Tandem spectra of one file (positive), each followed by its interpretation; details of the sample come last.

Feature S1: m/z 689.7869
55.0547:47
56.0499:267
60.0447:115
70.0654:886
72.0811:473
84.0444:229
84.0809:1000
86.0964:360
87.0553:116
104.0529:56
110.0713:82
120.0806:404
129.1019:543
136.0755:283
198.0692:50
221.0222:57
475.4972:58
Small ions: 136.0755 C8H10NO+, 129.1019 C6H13N2O+, 120.0806 C8H10N+, 110.0713 C5H8N3+, 87.0553 C3H7N2O+, 86.0964 C5H12N+, 84.0809 C5H10N+, 84.0444 C4H6NO+, 72.0811 C4H10N+, 70.0654 C4H8N+, 60.0447 C2H6NO+, 56.0499 C3H6N+. Commonly read as 136.0755 (tyrosine immonium), 120.0806 (phenylalanine immonium), 86.0964 (leucine or isoleucine immonium), though other structures fit. RT 4.2 min.

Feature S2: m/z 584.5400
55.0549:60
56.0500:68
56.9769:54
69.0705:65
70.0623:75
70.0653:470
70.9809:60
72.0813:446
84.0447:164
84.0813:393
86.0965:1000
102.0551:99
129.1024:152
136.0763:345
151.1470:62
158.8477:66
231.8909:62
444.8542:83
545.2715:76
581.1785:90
Ranked ion formulas (unconfirmed): C39H70NO2+ (51% of fragment height). If C39H70NO2+: fragment formulas: 151.1470 C11H19+, 136.0763 C8H10NO+, 102.0551 C4H8NO2+, 86.0965 C5H12N+, 84.0813 C5H10N+, 84.0447 C4H6NO+, 72.0813 C4H10N+, 70.0653 C4H8N+, 69.0705 C5H9+, 56.0500 C3H6N+, 55.0549 C4H7+. RT 4.3 min.

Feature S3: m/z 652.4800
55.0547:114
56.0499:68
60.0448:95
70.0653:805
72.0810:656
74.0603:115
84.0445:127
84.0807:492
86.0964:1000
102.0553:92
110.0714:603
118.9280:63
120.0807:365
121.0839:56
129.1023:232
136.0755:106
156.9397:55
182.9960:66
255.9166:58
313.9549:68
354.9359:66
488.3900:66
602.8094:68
Small ions: 136.0755 C8H10NO+, 129.1023 C6H13N2O+, 120.0807 C8H10N+, 110.0714 C5H8N3+, 102.0553 C4H8NO2+, 86.0964 C5H12N+, 84.0807 C5H10N+, 84.0445 C4H6NO+, 74.0603 C3H8NO+, 72.0810 C4H10N+, 70.0653 C4H8N+, 60.0448 C2H6NO+, 56.0499 C3H6N+, 55.0547 C4H7+. Commonly read as 120.0807 (phenylalanine immonium), 110.0714 (histidine immonium), 86.0964 (leucine or isoleucine immonium), though other structures fit. RT 4.4 min.

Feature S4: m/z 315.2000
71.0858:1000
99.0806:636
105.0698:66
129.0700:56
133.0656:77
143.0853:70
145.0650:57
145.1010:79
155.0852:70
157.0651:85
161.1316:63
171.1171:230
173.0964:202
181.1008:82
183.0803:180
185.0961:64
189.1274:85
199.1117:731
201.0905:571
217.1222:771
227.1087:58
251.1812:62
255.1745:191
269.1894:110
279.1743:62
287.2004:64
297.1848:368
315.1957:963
Small ions: 105.0698 C8H9+, 99.0806 C6H11O+, 71.0858 C5H11+. RT 4.6 min.

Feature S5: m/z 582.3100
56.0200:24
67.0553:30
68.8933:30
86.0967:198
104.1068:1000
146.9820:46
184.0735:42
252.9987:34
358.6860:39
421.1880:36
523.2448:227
Small ions: 104.1068 C5H14NO+, 86.0967 C5H12N+. Commonly read as 104.1068 (choline), though other structures fit. RT 5.2 min.

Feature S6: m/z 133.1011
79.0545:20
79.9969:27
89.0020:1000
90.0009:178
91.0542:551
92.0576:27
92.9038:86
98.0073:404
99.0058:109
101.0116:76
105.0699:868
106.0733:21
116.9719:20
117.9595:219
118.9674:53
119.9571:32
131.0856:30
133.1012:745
Ion formula C10H13+; adduct and structure open. RT 7.9 min.

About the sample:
Organism or sample type: Mus musculus
Acquired on: Q Exactive
Preparation in this study: Tissue extracted with methanol-water (1:1), sulfamethoxine internal standard; reverse phase C18 LC-MS/MS on Q Exactive, positive electrospray ionization.
This injection: material: uterus; extract: methanol-water (1:1); method: C18 reverse phase, positive ESI, Q Exactive; sex: female
Title: ABX 3D Mouse Plates 17-21
